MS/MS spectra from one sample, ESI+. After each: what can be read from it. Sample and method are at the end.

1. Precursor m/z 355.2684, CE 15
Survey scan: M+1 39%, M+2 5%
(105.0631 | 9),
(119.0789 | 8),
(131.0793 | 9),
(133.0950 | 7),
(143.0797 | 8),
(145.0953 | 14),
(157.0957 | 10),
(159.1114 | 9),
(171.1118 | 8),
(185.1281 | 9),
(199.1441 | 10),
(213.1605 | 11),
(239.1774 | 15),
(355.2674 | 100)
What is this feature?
Ranked ion formulas (unconfirmed): C18H35N4O3+ 0.19. It comes off at 9.9 min.

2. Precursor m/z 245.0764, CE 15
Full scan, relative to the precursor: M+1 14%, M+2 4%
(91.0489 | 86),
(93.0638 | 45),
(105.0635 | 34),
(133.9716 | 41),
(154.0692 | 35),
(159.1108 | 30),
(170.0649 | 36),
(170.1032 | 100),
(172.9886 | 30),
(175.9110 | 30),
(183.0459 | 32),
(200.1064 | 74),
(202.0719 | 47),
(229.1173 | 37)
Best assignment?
Losses from the precursor: HNCO to 202.0719. It comes off at 10.3 min.

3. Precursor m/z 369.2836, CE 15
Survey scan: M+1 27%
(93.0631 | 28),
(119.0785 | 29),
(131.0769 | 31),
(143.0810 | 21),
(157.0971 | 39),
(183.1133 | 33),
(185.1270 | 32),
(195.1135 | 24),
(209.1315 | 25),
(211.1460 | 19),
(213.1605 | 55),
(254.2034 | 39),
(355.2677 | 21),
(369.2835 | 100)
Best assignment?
Unassigned. It comes off at 11.0 min.

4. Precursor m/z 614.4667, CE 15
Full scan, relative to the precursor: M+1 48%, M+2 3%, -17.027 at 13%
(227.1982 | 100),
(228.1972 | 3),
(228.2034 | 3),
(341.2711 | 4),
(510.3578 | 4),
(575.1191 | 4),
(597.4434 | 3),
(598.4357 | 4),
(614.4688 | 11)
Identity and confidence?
Ranked ion formulas (unconfirmed): C40H60N3O2+ 0.43; C33H64N3O7+ 0.15. It comes off at 12.4 min.

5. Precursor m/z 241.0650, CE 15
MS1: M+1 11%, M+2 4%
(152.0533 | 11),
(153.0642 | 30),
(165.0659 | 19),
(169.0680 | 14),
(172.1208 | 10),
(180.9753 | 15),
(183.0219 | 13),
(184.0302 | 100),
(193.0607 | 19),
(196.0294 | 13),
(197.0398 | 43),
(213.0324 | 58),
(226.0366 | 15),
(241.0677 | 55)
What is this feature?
Tentative composition C15H13OS+. A better scan would help confirm this. Some main peaks are unassigned, so the spectrum may be mixed. It comes off at 13.3 min.

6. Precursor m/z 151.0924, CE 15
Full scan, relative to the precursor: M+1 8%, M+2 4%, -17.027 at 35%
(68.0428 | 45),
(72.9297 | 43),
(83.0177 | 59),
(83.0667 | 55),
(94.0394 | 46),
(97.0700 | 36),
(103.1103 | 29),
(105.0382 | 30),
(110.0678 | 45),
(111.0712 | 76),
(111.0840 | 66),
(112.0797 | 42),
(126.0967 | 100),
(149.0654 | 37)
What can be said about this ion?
Unknown. It comes off at 13.6 min.

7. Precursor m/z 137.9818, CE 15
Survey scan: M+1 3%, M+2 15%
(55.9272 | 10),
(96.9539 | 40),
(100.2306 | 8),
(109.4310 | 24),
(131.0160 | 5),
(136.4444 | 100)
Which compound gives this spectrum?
Likely inorganic or metal-containing ion. A better scan would help confirm this. It comes off at 15.0 min.

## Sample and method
Mass spectrometer: Waters SYNAPT G2-S
